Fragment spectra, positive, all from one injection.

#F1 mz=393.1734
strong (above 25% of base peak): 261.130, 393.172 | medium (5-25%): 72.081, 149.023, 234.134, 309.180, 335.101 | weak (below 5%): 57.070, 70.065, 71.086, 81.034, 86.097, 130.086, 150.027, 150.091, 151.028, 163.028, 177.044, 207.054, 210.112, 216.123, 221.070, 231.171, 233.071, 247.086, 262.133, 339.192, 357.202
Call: Neutral losses: C5H8O4 to 261.130. By mass alone: 150.091 C9H12NO+, 86.097 C5H12N+, 81.034 C5H5O+, 72.081 C4H10N+, 71.086 C5H11+. No formula scored well. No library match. RT 65 s.

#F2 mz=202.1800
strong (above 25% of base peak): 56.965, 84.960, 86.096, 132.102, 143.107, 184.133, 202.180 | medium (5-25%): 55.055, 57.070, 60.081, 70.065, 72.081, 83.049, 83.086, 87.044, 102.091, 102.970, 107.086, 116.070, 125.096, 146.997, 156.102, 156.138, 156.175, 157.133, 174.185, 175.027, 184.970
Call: Neutral losses: CH2O2 to 156.175, C2H6O to 156.138, C3H9N to 143.107. Assigned ions: 156.175 C10H22N+, 156.138 C9H18NO+, 143.107 C8H15O2+, 132.102 C6H14NO2+, 86.096 C5H12N+, 70.065 C4H8N+. Ion formula probably C11H24NO2+. RT 59 s.

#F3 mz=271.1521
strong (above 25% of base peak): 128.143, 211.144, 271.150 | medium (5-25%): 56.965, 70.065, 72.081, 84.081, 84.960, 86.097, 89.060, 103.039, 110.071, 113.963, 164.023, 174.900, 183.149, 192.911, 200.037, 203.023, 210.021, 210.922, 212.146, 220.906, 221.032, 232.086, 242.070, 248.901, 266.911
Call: Likely inorganic or metal-containing ion. A better scan would help confirm this. RT 63 s.

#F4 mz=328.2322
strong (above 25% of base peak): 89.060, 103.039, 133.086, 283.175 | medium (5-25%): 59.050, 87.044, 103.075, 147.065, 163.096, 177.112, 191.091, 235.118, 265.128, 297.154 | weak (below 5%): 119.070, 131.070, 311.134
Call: Neutral losses: C2H7N to 283.175. Assigned ions: 283.175 C12H27O7+, 103.075 C5H11O2+, 103.039 C4H7O3+, 89.060 C4H9O2+. C14H34NO7+; most likely C14H30O7 as [M+NH4]+. No structure assigned. RT 65 s.

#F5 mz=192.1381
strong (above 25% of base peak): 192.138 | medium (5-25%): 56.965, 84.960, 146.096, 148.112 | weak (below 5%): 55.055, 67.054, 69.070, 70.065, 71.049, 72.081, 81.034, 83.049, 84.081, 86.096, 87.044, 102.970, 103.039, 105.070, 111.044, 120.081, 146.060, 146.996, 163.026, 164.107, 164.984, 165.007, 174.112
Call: Neutral losses: C2H4 to 164.107, C2H6O to 146.096. Main product ions: 148.112 C10H14N+, 146.096 C10H12N+, 120.081 C8H10N+. Ion formula probably C12H18NO+. RT 61 s.

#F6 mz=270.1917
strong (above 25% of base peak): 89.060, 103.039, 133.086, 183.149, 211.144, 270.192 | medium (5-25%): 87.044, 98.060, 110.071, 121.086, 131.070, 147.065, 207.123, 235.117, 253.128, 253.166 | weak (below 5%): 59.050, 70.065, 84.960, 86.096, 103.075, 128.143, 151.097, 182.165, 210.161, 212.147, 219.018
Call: Neutral losses: NH3 to 253.166. Main product ions: 211.144 C11H19N2O2+, 183.149 C10H19N2O+. C12H24N5O2+; most likely C12H23N5O2 as [M+H]+. No structure assigned. RT 59 s.
Possible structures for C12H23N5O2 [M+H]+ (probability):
0.30 cyclo(L-Leu-Arg), CC(C)CC1NC(=O)C(CCCNC(=N)N)NC1=O
0.05 CCC(C)C1NC(=O)C(CCCNC(=N)N)NC1=O (in silico)
0.65 something else

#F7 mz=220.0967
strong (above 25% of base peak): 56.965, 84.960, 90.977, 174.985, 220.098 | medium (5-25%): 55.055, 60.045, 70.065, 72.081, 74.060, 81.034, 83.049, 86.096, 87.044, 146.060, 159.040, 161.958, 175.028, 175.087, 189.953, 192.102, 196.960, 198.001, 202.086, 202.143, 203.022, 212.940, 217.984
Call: Neutral losses: H2O to 202.086, CO to 192.102. Peaks explained: 87.044 C4H7O2+, 83.049 C5H7O+, 74.060 C3H8NO+, 72.081 C4H10N+. Ion formula probably C12H14NO3+. RT 64 s.

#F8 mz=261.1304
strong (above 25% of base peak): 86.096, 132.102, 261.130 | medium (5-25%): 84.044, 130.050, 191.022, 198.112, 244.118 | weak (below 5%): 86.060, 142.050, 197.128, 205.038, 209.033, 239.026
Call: By mass alone: 86.096 C5H12N+, 84.044 C4H6NO+. Possible markers: 86.096 (leucine or isoleucine immonium), 84.044 (glutamate or glutamine fragment). No formula scored well. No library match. RT 62 s.

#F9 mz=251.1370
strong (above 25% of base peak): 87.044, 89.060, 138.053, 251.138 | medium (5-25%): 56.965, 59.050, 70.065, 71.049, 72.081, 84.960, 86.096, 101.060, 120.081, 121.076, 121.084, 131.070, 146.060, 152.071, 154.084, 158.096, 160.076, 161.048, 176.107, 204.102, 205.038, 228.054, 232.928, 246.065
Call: Ion formula probably C11H20N2NaO3+. A better scan would help confirm this. RT 62 s.

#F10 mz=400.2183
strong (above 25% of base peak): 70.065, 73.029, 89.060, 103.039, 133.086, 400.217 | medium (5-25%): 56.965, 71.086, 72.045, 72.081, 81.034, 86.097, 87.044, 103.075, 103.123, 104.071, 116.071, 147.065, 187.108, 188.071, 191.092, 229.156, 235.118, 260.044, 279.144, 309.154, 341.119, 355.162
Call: Neutral losses: C3H9NO2 to 309.154. Main product ions: 279.144 C12H23O7+, 147.065 C6H11O4+, 103.039 C4H7O3+, 89.060 C4H9O2+, 87.044 C4H7O2+, 73.029 C3H5O2+. Ion formula probably C16H34NO10+. RT 63 s.

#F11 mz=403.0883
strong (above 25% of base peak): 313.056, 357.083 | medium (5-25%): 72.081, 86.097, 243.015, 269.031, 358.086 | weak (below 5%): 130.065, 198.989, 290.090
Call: Neutral losses: CH2O2 to 357.083. By mass alone: 86.097 C5H12N+, 72.081 C4H10N+. Tentative formulas, best first: C16H20ClN2O8+ 0.11. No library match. RT 60 s.

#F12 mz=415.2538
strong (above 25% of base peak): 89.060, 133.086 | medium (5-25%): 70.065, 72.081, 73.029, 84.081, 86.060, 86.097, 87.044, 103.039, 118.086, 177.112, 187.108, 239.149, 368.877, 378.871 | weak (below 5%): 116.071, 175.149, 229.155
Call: By mass alone: 118.086 C5H12NO2+, 103.039 C4H7O3+, 89.060 C4H9O2+, 87.044 C4H7O2+, 86.097 C5H12N+, 73.029 C3H5O2+, 72.081 C4H10N+, 70.065 C4H8N+. Possible markers: 89.060 (polyethylene glycol unit), 70.065 (proline immonium). No formula scored well. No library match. RT 65 s.

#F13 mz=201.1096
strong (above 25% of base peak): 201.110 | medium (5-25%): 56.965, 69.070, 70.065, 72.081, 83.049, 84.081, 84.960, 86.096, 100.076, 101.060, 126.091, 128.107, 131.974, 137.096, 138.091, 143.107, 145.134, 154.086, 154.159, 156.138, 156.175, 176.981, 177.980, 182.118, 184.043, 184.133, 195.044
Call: By mass alone: 84.081 C5H10N+, 72.081 C4H10N+, 70.065 C4H8N+. Possible markers: 84.081 (lysine or pipecolate immonium), 70.065 (proline immonium). No formula scored well. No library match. RT 63 s.

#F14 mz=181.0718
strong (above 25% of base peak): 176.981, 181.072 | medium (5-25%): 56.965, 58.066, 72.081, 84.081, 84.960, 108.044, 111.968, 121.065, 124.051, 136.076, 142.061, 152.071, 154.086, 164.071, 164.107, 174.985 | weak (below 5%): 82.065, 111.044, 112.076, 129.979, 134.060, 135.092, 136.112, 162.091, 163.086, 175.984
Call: C7H9N4O2+; most likely C7H8N4O2 as [M+H]+. No structure assigned. RT 62 s.

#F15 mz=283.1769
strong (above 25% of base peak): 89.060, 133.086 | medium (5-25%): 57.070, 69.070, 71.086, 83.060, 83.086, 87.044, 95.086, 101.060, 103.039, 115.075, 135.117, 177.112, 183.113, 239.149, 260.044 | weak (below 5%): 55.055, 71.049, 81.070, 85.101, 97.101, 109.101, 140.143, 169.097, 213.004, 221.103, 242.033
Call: Main product ions: 239.149 C10H23O6+, 89.060 C4H9O2+. [M+H]+ of C12H26O7; a weak lead is Hexaethylene glycol, OCCOCCOCCOCCOCCOCCO or something close to it. Likely class: Organooxygen compounds. RT 62 s.
Possible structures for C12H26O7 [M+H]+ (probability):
0.45 Hexaethylene glycol, OCCOCCOCCOCCOCCOCCO
0.55 something else

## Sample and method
Sample origin: Homo sapiens
MS platform: Q Exactive
Study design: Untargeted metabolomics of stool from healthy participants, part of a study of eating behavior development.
Method: C18 RP-UHPLC, Q Exactive, positive mode
Clinical group: healthy
Material: stool
Extract: ethanol-water (9:1)
Data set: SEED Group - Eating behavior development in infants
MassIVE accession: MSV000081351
